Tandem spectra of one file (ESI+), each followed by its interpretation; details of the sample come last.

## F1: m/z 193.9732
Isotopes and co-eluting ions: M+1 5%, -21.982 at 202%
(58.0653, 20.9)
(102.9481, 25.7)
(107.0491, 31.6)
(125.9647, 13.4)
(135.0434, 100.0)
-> No confident match or formula. RT = 11.5 min CE 40.

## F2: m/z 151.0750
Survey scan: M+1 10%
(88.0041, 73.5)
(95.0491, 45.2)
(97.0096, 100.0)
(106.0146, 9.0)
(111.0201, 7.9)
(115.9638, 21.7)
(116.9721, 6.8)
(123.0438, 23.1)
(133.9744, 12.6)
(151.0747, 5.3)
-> Ion formula C9H11O2+; adduct and structure open. May be an in-source fragment. Much of the strong signal is not assigned to this ion. RT = 11.5 min CE 40.

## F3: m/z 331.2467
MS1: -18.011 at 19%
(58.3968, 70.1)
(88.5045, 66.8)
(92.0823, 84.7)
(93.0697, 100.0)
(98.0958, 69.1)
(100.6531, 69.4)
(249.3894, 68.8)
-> Ion formula C18H35O5+; adduct and structure open. A better scan would help confirm this. Much of the strong signal is not assigned to this ion. RT = 11.5 min CE 40.

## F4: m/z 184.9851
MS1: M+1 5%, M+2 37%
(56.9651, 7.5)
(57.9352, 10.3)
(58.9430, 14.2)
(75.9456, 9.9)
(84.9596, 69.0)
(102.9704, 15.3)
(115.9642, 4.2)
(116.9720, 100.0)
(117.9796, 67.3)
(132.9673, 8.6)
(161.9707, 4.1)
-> Reads as inorganic or metal-containing ion. RT = 11.6 min CE 40.

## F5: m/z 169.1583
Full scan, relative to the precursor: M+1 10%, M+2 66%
(55.0543, 14.5) [C4H7+]
(57.0338, 100.0) [C3H5O+]
(57.0703, 14.0) [C4H9+]
(81.0700, 15.2) [C6H9+]
(84.9600, 67.4)
(85.1193, 10.5)
(86.9556, 17.9)
(86.9640, 13.6)
(90.9522, 10.8)
(95.0856, 13.1) [C7H11+]
(104.9664, 11.4)
(109.1011, 9.5) [C8H13+]
(146.9826, 13.2)
(165.1000, 9.2)
(169.1583, 11.8) [C11H21O+ precursor]
-> Tentative composition C11H21O+. RT = 11.6 min CE 40.
Ranked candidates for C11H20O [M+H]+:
  0.06 2-(2-methylpropyl)hept-2-enal, CCCCC=C(C=O)CC(C)C
  0.04 undec-10-en-3-one, C=CCCCCCCC(=O)CC
  0.90 none of these

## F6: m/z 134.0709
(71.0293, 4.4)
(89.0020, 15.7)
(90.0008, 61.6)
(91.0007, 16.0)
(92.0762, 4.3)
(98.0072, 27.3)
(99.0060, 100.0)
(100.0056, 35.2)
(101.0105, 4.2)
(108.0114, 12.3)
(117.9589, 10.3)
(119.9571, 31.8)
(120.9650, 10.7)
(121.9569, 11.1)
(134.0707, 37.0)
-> Tentative composition C7H8N3+. The call may need more than this one scan. Much of the strong signal is not assigned to this ion. The spectrum may be mixed. RT = 11.6 min CE 40.

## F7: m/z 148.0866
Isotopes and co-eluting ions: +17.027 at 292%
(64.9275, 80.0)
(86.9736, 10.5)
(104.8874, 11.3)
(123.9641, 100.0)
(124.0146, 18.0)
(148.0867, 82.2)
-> Reads as inorganic or metal-containing ion. A better scan would help confirm this. RT = 11.6 min CE 40.

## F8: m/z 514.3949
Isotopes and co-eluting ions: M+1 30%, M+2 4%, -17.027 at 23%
(55.0546, 11.7) [C4H7+]
(57.0702, 47.3) [C4H9+]
(59.0494, 100.0) [C3H7O+]
(87.0438, 4.3) [C4H7O2+]
(89.0596, 35.8) [C4H9O2+]
(101.0961, 11.1) [C6H13O+]
(103.0755, 15.1) [C5H11O2+]
(115.1115, 5.2) [C7H15O+]
(159.1382, 20.0) [C9H19O2+]
-> Tentative composition C25H56NO9+. RT = 11.6 min CE 40.

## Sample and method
Source: Canis lupus familiaris
Instrument: Thermo Q Exactive Orbitrap
Material: serum
Run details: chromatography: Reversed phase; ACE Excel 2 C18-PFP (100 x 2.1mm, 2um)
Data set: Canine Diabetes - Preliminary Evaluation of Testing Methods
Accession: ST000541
